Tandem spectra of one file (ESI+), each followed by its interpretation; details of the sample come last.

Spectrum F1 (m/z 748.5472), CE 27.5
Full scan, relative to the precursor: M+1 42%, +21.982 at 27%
mass_to_charge:184.074 | rel:999 | ann:C5H15NO4P+ / mass_to_charge:309.279 | rel:38
Which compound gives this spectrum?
C40H79NO9P+; most likely C40H78NO9P as [M+H]+. No structure assigned. RT 7.1 min.

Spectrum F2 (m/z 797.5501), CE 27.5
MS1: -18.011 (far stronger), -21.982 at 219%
mass_to_charge:61.925 | rel:127 / mass_to_charge:86.097 | rel:189 | ann:C5H12N+ / mass_to_charge:89.060 | rel:188 / mass_to_charge:91.954 | rel:335 / mass_to_charge:146.983 | rel:213 | ann:C2H5NaO4P+ / mass_to_charge:184.074 | rel:679 / mass_to_charge:614.484 | rel:999
Best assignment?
Probably SM 40:7;O2, C45H79N2O6P, as [M+Na]+. This ion alone may not settle the call. RT 7.0 min.

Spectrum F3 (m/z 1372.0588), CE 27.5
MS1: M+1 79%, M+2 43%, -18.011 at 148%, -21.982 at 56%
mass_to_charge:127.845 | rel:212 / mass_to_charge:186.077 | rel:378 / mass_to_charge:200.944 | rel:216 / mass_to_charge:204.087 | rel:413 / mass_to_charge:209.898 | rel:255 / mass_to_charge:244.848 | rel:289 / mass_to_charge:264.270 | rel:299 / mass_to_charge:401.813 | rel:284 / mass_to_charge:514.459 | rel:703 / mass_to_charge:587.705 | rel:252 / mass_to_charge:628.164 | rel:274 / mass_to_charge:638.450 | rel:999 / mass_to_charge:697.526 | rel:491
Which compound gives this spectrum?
Tentative composition C74H150N4NaO12P2+. This ion alone may not settle the call. Some main peaks are unassigned, so the spectrum may be mixed. RT 7.0 min.

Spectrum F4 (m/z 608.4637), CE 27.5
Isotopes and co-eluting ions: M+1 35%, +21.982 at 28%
mass_to_charge:86.097 | rel:37 / mass_to_charge:184.074 | rel:999 | ann:C5H15NO4P+
Which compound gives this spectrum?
C32H67NO7P+; most likely C32H66NO7P as [M+H]+. No structure assigned. Likely class: Glycerophospholipids. RT 7.1 min.

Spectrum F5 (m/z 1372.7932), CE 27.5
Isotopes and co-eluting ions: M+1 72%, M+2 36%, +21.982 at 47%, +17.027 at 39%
mass_to_charge:96.045 | rel:46 | ann:C5H6NO+ / mass_to_charge:126.055 | rel:293 | ann:C6H8NO2+ / mass_to_charge:138.055 | rel:229 | ann:C7H8NO2+ / mass_to_charge:144.066 | rel:215 | ann:C6H10NO3+ / mass_to_charge:168.066 | rel:103 | ann:C8H10NO3+ / mass_to_charge:186.077 | rel:578 | ann:C8H12NO4+ / mass_to_charge:204.087 | rel:999 | ann:C8H14NO5+ / mass_to_charge:252.270 | rel:61 | ann:C17H34N+ / mass_to_charge:264.269 | rel:685 | ann:C18H34N+ / mass_to_charge:282.280 | rel:68 | ann:C18H36NO+ / mass_to_charge:290.088 | rel:131 | ann:C11H16NO8+ / mass_to_charge:366.140 | rel:35 / mass_to_charge:502.498 | rel:49 / mass_to_charge:520.510 | rel:161 / mass_to_charge:682.560 | rel:37
What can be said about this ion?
Tentatively CCCCCCCCCCCCCC=CC(O)C(COC1OC(CO)C(OC2OC(CO)C(OC3OC(CO)C(O)C(O)C3NC(C)=O)C(OC3(C(=O)O)CC(O)C(NC(=O)CO)C(C(O)C(O)CO)O3)C2O)C(O)C1O)NC(=O)CCCCCCCCCCCCCCC or a related isomer (C65H117N3O27, [M+H]+). Likely class: Sphingolipids. RT 7.1 min.
Ranked candidates for C65H117N3O27 [M+H]+: CCCCCCCCCCCCCC=CC(O)C(COC1OC(CO)C(OC2OC(CO)C(OC3OC(CO)C(O)C(O)C3NC(C)=O)C(OC3(C(=O)O)CC(O)C(NC(=O)CO)C(C(O)C(O)CO)O3)C2O)C(O)C1O)NC(=O)CCCCCCCCCCCCCCC (0.38) | none of these (0.62)

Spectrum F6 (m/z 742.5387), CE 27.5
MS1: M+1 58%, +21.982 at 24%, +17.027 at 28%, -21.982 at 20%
mass_to_charge:52.011 | rel:48 / mass_to_charge:89.060 | rel:60 / mass_to_charge:91.951 | rel:261 / mass_to_charge:184.074 | rel:999 | ann:C5H15NO4P+ / mass_to_charge:309.278 | rel:115 | ann:C20H37O2+ / mass_to_charge:562.846 | rel:88 / mass_to_charge:604.258 | rel:73 / mass_to_charge:607.823 | rel:70 / mass_to_charge:742.548 | rel:355 | ann:C41H77NO8P+ (precursor)
Identity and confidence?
Tentative composition C41H77NO8P+. RT 7.0 min.

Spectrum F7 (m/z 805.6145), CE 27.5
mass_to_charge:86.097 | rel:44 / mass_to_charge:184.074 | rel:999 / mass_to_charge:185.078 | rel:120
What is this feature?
A weak lead: PC O-36:2;O2, C44H86NO9P, [M+H]+. The selected precursor is its M+1 isotope peak. The spectrum may be mixed. RT 7.0 min.

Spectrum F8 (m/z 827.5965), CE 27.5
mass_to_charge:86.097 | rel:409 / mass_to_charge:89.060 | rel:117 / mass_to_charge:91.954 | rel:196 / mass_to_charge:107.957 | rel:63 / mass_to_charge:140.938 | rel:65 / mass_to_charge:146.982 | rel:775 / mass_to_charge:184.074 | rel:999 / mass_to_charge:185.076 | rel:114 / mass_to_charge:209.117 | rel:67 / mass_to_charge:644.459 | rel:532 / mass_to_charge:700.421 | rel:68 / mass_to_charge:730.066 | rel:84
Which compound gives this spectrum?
Tentative composition C46H85NO9P+. The selected precursor is its M+1 isotope peak. The spectrum may be mixed. RT 7.0 min.

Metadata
Species: Mus musculus
Mass spectrometer: Thermo Q Exactive Orbitrap
Study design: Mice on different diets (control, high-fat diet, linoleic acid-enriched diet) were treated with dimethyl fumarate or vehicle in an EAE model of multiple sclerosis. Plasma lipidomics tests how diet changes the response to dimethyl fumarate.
Material: blood plasma
Treatment: vehicle
Medium: linoleic acid-enriched diet
Sample: diet: LA
Project: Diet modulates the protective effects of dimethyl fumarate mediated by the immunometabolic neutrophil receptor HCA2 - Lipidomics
